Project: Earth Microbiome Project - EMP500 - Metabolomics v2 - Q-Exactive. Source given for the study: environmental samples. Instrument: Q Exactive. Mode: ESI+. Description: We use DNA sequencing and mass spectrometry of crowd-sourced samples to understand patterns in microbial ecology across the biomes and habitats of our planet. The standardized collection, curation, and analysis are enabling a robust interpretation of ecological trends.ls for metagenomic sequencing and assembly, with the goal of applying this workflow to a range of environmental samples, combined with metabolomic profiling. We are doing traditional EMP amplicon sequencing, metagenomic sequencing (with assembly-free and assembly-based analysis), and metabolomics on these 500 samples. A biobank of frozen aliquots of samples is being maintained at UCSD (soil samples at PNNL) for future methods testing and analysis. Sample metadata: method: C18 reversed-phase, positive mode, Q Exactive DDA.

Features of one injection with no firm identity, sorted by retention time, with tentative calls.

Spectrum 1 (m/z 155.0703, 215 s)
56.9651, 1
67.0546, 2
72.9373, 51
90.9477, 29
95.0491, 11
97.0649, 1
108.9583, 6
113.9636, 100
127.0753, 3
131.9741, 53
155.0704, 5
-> Ion formula C8H11O3+; adduct and structure open. Some main peaks are unassigned, so the spectrum may be mixed.

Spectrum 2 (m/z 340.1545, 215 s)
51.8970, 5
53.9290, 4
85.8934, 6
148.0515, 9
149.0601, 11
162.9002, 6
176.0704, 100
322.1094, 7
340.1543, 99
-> C20H22NO4+; most likely C20H21NO4 as [M+H]+. No structure assigned.
Ranked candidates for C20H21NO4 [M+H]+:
  Canadine, COc1ccc2c(c1OC)CN1CCc3cc4c(cc3C1C2)OCO4, p=26%
  other, p=74%
Peaks:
  340.1543 = precursor
  176.0704 = C10H10NO2+
  149.0601 = C9H9O2+

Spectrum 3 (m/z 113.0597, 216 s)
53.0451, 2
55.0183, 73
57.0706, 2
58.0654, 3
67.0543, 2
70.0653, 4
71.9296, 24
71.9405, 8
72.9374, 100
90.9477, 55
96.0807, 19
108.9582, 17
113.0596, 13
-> Ion formula C6H9O2+; adduct and structure open. A better scan would help confirm this. Some main peaks are unassigned, so the spectrum may be mixed.

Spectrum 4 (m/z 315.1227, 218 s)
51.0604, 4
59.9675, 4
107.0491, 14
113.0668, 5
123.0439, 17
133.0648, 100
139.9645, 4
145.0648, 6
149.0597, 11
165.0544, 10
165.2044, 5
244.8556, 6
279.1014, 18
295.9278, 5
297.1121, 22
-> [M+H]+ of C18H18O5; a weak lead is 6-Hydroxyenterolactone, O=C1OCC(Cc2cccc(O)c2)C1Cc1cc(O)ccc1O or something close to it. Likely class: Furanoid lignans.
Ranked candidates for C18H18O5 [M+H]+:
  5-Hydroxyenterolactone, O=C1OCC(Cc2cccc(O)c2)C1Cc1cc(O)cc(O)c1, p=26%
  4'-Hydroxyenterolactone, O=C1OCC(Cc2ccc(O)c(O)c2)C1Cc1cccc(O)c1, p=10%
  4-Hydroxyenterolactone, O=C1OCC(Cc2cccc(O)c2)C1Cc1ccc(O)c(O)c1, p=8%
  6'-Hydroxyenterolactone, O=C1OCC(Cc2cc(O)ccc2O)C1Cc1cccc(O)c1, p=4%
  6-Hydroxyenterolactone, O=C1OCC(Cc2cccc(O)c2)C1Cc1cc(O)ccc1O, p=4%
  other, p=48%
Peaks:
  297.1121 = C18H17O4+ (H2O lost)
  279.1014 = C18H15O3+ (2 H2O lost)
  165.0544 = C9H9O3+
  149.0597 = C9H9O2+
  145.0648 = C10H9O+
  133.0648 = C9H9O+
  123.0439 = C7H7O2+
  107.0491 = C7H7O+

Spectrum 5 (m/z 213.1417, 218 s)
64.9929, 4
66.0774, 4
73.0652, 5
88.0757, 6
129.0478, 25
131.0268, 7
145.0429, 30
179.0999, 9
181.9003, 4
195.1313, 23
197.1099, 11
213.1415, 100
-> Precursor loses H2O to 195.1313.

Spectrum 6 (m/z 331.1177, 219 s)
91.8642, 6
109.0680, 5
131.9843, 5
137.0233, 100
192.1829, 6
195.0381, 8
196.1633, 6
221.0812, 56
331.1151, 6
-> Ion formula probably C18H19O6+.
Ranked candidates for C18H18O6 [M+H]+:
  COc1cc(C=CC(=O)c2ccc(O)cc2O)cc(OC)c1OC, p=20%
  COc1cc(OC)c(OC)cc1C=CC(=O)c1cc(O)ccc1O, p=5%
  other, p=75%
Peaks:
  331.1151 = precursor
  221.0812 = C12H13O4+
  137.0233 = C7H5O3+

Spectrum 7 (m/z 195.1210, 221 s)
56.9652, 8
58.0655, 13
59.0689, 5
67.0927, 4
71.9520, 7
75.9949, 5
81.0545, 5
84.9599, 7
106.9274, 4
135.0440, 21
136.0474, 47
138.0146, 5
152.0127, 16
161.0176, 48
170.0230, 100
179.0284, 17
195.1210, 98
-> Precursor loses C3H9N to 136.0474. Small ions: 58.0655 C3H8N+.

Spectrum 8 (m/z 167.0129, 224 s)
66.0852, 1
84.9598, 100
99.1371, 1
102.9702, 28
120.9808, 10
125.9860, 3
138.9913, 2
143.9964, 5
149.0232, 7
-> Reads as inorganic or metal-containing ion.

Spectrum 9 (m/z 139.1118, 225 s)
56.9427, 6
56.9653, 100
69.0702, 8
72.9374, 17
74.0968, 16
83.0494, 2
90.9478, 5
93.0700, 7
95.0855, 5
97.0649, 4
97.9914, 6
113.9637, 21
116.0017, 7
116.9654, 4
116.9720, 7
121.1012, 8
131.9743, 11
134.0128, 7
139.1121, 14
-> Ion formula C9H15O+; adduct and structure open. A better scan would help confirm this. Some main peaks are unassigned, so the spectrum may be mixed.

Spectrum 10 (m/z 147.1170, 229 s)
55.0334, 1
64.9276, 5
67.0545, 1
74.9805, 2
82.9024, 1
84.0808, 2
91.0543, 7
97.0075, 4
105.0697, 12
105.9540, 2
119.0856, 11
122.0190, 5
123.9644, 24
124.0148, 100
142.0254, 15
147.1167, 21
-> Ion formula C11H15+; adduct and structure open. A better scan would help confirm this. Some main peaks are unassigned, so the spectrum may be mixed.

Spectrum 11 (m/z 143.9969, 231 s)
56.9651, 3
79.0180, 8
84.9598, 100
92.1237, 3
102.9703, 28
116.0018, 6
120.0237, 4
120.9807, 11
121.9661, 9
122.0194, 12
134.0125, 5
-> Reads as inorganic or metal-containing ion.

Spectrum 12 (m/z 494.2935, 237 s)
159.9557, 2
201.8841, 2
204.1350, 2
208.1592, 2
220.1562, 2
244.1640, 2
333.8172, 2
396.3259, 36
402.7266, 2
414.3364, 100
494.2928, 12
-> Ion formula probably C27H44NO5S+.
Peaks:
  494.2928 = precursor
  414.3364 = C27H44NO2+ (SO3 lost)
  396.3259 = C27H42NO+ (H2O4S lost)

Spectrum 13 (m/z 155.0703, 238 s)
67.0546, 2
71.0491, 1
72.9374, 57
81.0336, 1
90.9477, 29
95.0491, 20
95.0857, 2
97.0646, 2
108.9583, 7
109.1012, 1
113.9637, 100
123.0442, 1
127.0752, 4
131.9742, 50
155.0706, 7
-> Ion formula C8H11O3+; adduct and structure open. Some main peaks are unassigned, so the spectrum may be mixed.

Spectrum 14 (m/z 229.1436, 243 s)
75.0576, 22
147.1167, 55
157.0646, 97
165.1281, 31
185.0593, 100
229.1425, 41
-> Ion formula probably C12H21O4+. A better scan would help confirm this.

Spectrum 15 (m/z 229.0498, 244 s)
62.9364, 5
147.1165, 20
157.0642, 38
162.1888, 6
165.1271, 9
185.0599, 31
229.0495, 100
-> C13H9O4+; most likely C13H8O4 as [M+H]+. No structure assigned.
Ranked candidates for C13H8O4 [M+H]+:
  Urolithin, O=c1oc2cc(O)ccc2c2ccc(O)cc12, p=34%
  other, p=66%
Peaks:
  229.0495 = precursor
  185.0599 = C12H9O2+ (CO2 lost)
  157.0642 = C11H9O+ (C2O3 lost)

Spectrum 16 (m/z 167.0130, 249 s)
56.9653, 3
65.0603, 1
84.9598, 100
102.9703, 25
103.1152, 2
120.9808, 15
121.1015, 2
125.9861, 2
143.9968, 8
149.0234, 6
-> Reads as inorganic or metal-containing ion.
